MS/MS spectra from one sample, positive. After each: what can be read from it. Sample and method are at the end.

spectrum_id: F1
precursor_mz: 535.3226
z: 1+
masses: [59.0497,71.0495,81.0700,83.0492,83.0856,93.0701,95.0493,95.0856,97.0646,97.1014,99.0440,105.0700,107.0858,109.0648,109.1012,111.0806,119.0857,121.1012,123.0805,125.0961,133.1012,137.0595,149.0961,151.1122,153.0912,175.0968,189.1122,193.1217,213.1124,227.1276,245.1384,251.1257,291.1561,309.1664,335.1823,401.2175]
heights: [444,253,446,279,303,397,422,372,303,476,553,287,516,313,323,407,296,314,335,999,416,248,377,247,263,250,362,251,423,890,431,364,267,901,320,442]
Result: By mass alone: 133.1012 C10H13+, 121.1012 C9H13+, 119.0857 C9H11+, 109.1012 C8H13+, 107.0858 C8H11+, 105.0700 C8H9+, 97.1014 C7H13+, 95.0856 C7H11+, 93.0701 C7H9+, 83.0856 C6H11+, 81.0700 C6H9+, 59.0497 C3H7O+. Candidate ion formulas, none certain: C25H47N2O10+ (score 0.13, explains 100%). Eluted at 3.1 min.

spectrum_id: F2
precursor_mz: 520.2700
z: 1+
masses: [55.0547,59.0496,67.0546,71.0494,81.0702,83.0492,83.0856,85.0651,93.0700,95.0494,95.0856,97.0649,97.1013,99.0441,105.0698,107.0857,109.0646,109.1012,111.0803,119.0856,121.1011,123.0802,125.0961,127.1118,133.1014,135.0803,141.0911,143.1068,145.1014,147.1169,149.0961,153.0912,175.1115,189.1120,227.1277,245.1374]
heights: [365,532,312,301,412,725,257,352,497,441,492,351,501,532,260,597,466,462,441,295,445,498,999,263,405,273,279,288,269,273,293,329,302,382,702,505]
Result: By mass alone: 147.1169 C11H15+, 145.1014 C11H13+, 133.1014 C10H13+, 121.1011 C9H13+, 119.0856 C9H11+, 109.1012 C8H13+, 107.0857 C8H11+, 105.0698 C8H9+, 97.1013 C7H13+, 95.0856 C7H11+, 93.0700 C7H9+, 83.0856 C6H11+, 81.0702 C6H9+, 67.0546 C5H7+, 59.0496 C3H7O+, 55.0547 C4H7+. Candidate ion formulas, none certain: C31H38NO6+ (score 0.26, explains 100%). Eluted at 3.1 min.

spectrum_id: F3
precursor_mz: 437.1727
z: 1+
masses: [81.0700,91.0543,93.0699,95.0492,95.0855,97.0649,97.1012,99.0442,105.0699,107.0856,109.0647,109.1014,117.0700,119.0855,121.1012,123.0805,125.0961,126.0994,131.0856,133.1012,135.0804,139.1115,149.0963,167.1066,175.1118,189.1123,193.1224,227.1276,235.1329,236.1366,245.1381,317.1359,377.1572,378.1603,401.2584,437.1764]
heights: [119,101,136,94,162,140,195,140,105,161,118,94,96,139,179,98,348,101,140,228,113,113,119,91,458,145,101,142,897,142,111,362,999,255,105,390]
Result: By mass alone: 133.1012 C10H13+, 131.0856 C10H11+, 121.1012 C9H13+, 119.0855 C9H11+, 117.0700 C9H9+, 109.1014 C8H13+, 107.0856 C8H11+, 105.0699 C8H9+, 97.1012 C7H13+, 95.0855 C7H11+, 93.0699 C7H9+, 91.0543 C7H7+, 81.0700 C6H9+. Eluted at 3.1 min.

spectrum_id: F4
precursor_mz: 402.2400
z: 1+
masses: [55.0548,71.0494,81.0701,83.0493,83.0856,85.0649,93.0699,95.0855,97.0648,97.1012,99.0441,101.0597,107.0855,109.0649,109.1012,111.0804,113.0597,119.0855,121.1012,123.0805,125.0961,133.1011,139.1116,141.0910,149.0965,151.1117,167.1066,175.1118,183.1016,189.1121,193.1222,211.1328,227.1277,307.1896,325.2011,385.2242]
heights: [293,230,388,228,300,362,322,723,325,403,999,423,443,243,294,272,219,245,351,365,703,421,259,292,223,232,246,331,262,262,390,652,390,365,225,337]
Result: By mass alone: 133.1011 C10H13+, 121.1012 C9H13+, 119.0855 C9H11+, 109.1012 C8H13+, 107.0855 C8H11+, 97.1012 C7H13+, 95.0855 C7H11+, 93.0699 C7H9+, 83.0856 C6H11+, 81.0701 C6H9+, 55.0548 C4H7+. Eluted at 3.1 min.

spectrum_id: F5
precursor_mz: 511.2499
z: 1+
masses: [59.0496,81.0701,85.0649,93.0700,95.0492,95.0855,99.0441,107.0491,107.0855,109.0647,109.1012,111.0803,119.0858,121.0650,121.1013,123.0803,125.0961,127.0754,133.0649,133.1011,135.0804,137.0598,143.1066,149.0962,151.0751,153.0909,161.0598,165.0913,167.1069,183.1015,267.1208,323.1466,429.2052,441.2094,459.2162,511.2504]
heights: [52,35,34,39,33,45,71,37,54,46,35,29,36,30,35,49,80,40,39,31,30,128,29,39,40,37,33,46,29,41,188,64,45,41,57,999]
assignment: ["C3H7O+","C6H9+","C5H9O+","C7H9+","C6H7O+","C7H11+","C5H7O2+","C7H7O+","C8H11+","C7H9O+","C8H13+","C7H11O+","C9H11+","C8H9O+","C9H13+","C8H11O+","C8H13O+","C7H11O2+","C9H9O+","C10H13+","C9H11O+","C8H9O2+","C8H15O2+","C10H13O+","C9H11O2+","C9H13O2+","C10H9O2+","C10H13O2+","C10H15O2+","C10H15O3+","C12H20NaO5+","C15H24NaO6+",null,null,null,"C24H40NaO10+ precursor"]
Result: Ion formula probably C24H40NaO10+. Eluted at 3.1 min.

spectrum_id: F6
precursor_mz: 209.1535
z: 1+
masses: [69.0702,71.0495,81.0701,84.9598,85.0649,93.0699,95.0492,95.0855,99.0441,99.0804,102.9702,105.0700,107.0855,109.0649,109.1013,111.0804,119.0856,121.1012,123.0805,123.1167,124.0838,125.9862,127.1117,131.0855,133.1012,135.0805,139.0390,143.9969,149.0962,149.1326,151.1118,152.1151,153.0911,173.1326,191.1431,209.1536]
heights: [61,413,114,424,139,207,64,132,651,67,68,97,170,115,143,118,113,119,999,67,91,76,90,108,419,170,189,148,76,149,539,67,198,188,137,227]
assignment: ["C5H9+","C4H7O+","C6H9+",null,"C5H9O+","C7H9+","C6H7O+","C7H11+","C5H7O2+","C6H11O+",null,"C8H9+","C8H11+","C7H9O+","C8H13+","C7H11O+ loss of C6H10O","C9H11+ loss of C4H10O2","C9H13+ loss of C4H8O2","C8H11O+ loss of C5H10O","C9H15+ loss of C4H6O2",null,null,"C8H15O+ loss of C5H6O","C10H11+ loss of C3H10O2","C10H13+ loss of C3H8O2","C9H11O+ loss of C4H10O",null,null,"C10H13O+ loss of C3H8O","C11H17+ loss of C2H4O2","C10H15O+ loss of C3H6O",null,"C9H13O2+ loss of C4H8","C13H17+ loss of 2 H2O","C13H19O+ loss of H2O","C13H21O2+ precursor"]
Result: Ion C13H21O2+, likely [M+H]+ of C13H20O2; structure open. Eluted at 3.1 min.
Candidates for C13H20O2 [M+H]+, with the chance of each: CC(=O)C=CC12OC1(C)CCCC2(C)C: 0.07 | CC(=O)C=CC1C(C)=CC(O)CC1(C)C: 0.06 | other: 0.87

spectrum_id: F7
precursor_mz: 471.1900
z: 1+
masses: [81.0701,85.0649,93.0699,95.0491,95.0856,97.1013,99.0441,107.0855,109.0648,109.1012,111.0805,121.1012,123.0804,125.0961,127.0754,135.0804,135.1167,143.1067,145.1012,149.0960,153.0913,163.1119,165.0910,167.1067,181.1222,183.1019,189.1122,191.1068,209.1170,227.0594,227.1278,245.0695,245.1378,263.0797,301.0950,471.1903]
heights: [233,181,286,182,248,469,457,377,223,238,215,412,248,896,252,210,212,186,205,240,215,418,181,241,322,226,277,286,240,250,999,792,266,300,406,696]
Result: By mass alone: 145.1012 C11H13+, 135.1167 C10H15+, 121.1012 C9H13+, 109.1012 C8H13+, 107.0855 C8H11+, 97.1013 C7H13+, 95.0856 C7H11+, 93.0699 C7H9+, 81.0701 C6H9+. Eluted at 3.1 min.

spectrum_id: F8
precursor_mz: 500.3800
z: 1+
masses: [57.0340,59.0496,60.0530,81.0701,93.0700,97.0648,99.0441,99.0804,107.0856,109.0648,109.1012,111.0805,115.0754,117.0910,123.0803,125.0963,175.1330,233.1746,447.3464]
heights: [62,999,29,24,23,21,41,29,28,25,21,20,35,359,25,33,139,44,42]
assignment: ["C3H5O+","C3H7O+",null,null,null,null,"C5H7O2+",null,null,null,null,null,null,"C6H13O2+",null,null,"C9H19O3+","C12H25O4+",null]
Result: [M+NH4]+ of C24H50O9; best candidate, uncertain: PPG (8), CC(O)COC(C)COC(C)COC(C)COC(C)COC(C)COC(C)COC(C)CO. Likely class: Organooxygen compounds. Eluted at 3.1 min.
Candidates for C24H50O9 [M+NH4]+, with the chance of each: PPG (8), CC(O)COC(C)COC(C)COC(C)COC(C)COC(C)COC(C)COC(C)CO: 0.70 | CC(O)COC(C)COC(C)COC(C)COCC(C)OCC(C)OCC(C)OCC(C)O: 0.06 | other: 0.24

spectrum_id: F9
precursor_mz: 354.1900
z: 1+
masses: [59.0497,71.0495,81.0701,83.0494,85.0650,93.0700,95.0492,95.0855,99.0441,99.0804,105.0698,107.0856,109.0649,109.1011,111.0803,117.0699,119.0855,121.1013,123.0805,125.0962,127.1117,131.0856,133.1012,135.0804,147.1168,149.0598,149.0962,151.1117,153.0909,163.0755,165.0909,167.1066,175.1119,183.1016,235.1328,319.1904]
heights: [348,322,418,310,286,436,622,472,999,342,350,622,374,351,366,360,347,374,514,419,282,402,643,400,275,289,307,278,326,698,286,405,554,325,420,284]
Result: Precursor loses C8H13NO5 to 151.1117. Candidate ion formulas, none certain: C18H28NO6+ (score 0.65, explains 100%). Under C18H28NO6+: peaks explained: 235.1328 C14H19O3+, 183.1016 C10H15O3+, 175.1119 C12H15O+, 167.1066 C10H15O2+, 165.0909 C10H13O2+, 163.0755 C10H11O2+, 153.0909 C9H13O2+, 151.1117 C10H15O+, 149.0962 C10H13O+, 149.0598 C9H9O2+, 147.1168 C11H15+, 135.0804 C9H11O+, 133.1012 C10H13+, 131.0856 C10H11+, 127.1117 C8H15O+, 125.0962 C8H13O+, 123.0805 C8H11O+, 121.1013 C9H13+, 119.0855 C9H11+, 117.0699 C9H9+, 111.0803 C7H11O+, 109.1011 C8H13+, 109.0649 C7H9O+, 107.0856 C8H11+, 105.0698 C8H9+, 99.0804 C6H11O+, 99.0441 C5H7O2+, 95.0855 C7H11+, 95.0492 C6H7O+, 93.0700 C7H9+, 85.0650 C5H9O+, 83.0494 C5H7O+, 81.0701 C6H9+, 71.0495 C4H7O+, 59.0497 C3H7O+. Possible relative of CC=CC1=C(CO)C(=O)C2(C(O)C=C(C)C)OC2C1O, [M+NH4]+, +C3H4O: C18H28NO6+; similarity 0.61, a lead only. Eluted at 3.1 min.

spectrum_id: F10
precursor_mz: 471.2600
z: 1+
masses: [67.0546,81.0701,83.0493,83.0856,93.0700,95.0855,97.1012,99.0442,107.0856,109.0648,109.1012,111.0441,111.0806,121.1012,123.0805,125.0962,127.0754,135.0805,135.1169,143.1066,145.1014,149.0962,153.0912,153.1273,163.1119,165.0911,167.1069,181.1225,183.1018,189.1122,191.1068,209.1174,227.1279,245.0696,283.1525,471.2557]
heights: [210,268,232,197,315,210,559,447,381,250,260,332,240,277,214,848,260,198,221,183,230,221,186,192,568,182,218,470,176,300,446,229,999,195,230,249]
assignment: ["C5H7+","C6H9+","C5H7O+","C6H11+","C7H9+","C7H11+","C7H13+","C5H7O2+","C8H11+","C7H9O+","C8H13+","C6H7O2+","C7H11O+","C9H13+","C8H11O+","C8H13O+","C7H11O2+","C9H11O+","C10H15+","C8H15O2+","C11H13+","C10H13O+","C9H13O2+","C10H17O+","C11H15O+","C10H13O2+","C10H15O2+","C11H17O2+","C10H15O3+","C9H17O4+","C12H15O2+","C12H17O3+","C12H19O4+",null,"C15H23O5+","C24H39O9+ precursor"]
Result: Ion formula probably C24H39O9+. Eluted at 3.1 min.

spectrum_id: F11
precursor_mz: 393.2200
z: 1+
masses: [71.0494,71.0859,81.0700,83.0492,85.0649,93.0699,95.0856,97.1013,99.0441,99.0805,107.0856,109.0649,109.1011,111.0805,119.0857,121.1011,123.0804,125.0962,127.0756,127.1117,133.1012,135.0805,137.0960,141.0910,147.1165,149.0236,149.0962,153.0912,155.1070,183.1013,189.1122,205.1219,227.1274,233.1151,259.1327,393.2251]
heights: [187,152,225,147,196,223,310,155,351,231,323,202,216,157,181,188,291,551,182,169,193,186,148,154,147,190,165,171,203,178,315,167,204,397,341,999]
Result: By mass alone: 147.1165 C11H15+, 133.1012 C10H13+, 121.1011 C9H13+, 119.0857 C9H11+, 109.1011 C8H13+, 107.0856 C8H11+, 97.1013 C7H13+, 95.0856 C7H11+, 93.0699 C7H9+, 81.0700 C6H9+, 71.0859 C5H11+. Eluted at 3.1 min.

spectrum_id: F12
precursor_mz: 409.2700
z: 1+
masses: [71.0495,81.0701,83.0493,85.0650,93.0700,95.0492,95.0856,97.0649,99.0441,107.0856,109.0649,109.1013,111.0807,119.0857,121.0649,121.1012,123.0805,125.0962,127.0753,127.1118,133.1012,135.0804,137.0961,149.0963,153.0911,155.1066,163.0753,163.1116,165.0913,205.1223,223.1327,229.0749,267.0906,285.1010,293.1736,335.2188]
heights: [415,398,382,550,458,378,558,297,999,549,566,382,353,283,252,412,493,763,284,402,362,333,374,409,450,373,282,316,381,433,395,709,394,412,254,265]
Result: By mass alone: 133.1012 C10H13+, 121.1012 C9H13+, 119.0857 C9H11+, 109.1013 C8H13+, 107.0856 C8H11+, 95.0856 C7H11+, 93.0700 C7H9+, 81.0701 C6H9+. Candidate ion formulas, none certain: C22H37N2O5+ (score 0.23, explains 85%). Eluted at 3.1 min.

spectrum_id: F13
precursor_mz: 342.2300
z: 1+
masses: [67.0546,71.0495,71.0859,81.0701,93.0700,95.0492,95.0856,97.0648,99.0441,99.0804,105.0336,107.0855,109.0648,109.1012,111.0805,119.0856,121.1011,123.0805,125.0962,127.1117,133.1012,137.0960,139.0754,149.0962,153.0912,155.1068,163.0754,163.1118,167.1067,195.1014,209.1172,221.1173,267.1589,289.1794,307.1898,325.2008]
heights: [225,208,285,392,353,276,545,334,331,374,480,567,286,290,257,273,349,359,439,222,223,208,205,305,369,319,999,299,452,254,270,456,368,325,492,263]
assignment: ["C5H7+","C4H7O+","C5H11+","C6H9+","C7H9+","C6H7O+","C7H11+","C6H9O+","C5H7O2+","C6H11O+","C7H5O+","C8H11+","C7H9O+","C8H13+","C7H11O+","C9H11+","C9H13+","C8H11O+","C8H13O+","C8H15O+","C10H13+","C9H13O+","C8H11O2+","C10H13O+","C9H13O2+","C9H15O2+","C10H11O2+","C11H15O+","C10H15O2+","C11H15O3+","C12H17O3+",null,"C15H23O4+ loss of C3H9NO","C18H25O3+ loss of 2 H2O + NH3","C18H27O4+ loss of H2O + NH3","C18H29O5+ loss of NH3"]
Result: Ion C18H32NO5+, likely [M+NH4]+ of C18H28O5; structure open. This scan alone may not settle the call. Eluted at 3.1 min.

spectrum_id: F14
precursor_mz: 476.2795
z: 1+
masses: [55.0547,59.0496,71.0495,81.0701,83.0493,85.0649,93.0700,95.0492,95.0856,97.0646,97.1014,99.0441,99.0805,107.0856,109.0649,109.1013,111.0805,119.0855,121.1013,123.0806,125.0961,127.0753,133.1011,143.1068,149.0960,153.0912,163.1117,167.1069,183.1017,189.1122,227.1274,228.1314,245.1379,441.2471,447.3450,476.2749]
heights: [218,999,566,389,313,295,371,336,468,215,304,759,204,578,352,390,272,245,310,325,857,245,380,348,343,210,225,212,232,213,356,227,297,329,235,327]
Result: By mass alone: 133.1011 C10H13+, 121.1013 C9H13+, 119.0855 C9H11+, 109.1013 C8H13+, 107.0856 C8H11+, 97.1014 C7H13+, 95.0856 C7H11+, 93.0700 C7H9+, 81.0701 C6H9+, 59.0496 C3H7O+, 55.0547 C4H7+. Candidate ion formulas, none certain: C30H38NO4+ (score 0.47, explains 96%). Eluted at 3.2 min.

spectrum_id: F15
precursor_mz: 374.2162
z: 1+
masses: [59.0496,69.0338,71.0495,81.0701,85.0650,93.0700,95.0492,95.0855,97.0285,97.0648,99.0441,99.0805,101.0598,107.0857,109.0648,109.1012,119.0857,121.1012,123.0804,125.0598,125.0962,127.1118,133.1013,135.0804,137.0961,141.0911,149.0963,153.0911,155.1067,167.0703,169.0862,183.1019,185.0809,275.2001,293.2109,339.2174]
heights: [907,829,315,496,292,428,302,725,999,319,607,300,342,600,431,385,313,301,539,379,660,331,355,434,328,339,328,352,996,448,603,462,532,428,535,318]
assignment: ["C3H7O+","C4H5O+","C4H7O+","C6H9+","C5H9O+","C7H9+","C6H7O+","C7H11+","C5H5O2+","C6H9O+","C5H7O2+","C6H11O+","C5H9O2+","C8H11+","C7H9O+","C8H13+","C9H11+","C9H13+","C8H11O+","C7H9O2+","C8H13O+","C8H15O+","C10H13+","C9H11O+","C9H13O+","C8H13O2+","C10H13O+","C9H13O2+","C9H15O2+","C9H11O3+","C9H13O3+","C10H15O3+","C9H13O4+",null,null,null]
Result: Ion formula probably C18H32NO7+. This scan alone may not settle the call. Eluted at 3.2 min.

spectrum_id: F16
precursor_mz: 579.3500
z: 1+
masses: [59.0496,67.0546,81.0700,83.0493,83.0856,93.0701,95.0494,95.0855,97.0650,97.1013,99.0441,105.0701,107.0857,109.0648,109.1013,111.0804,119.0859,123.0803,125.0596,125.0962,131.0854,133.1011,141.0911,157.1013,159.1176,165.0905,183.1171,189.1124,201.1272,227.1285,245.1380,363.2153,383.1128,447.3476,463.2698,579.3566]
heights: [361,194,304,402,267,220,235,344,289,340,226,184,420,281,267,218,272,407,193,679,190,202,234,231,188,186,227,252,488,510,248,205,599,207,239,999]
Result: By mass alone: 159.1176 C12H15+, 157.1013 C12H13+, 133.1011 C10H13+, 131.0854 C10H11+, 119.0859 C9H11+, 109.1013 C8H13+, 107.0857 C8H11+, 105.0701 C8H9+, 97.1013 C7H13+, 95.0855 C7H11+, 93.0701 C7H9+, 83.0856 C6H11+, 81.0700 C6H9+, 67.0546 C5H7+, 59.0496 C3H7O+. Eluted at 3.2 min.

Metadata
Sample origin: Homo sapiens
Instrument: Q Exactive
This injection: method: C18 reverse phase, positive ESI, Q Exactive; time: day 7; material: arm skin swab; extract: ethanol-water (9:1)
Repository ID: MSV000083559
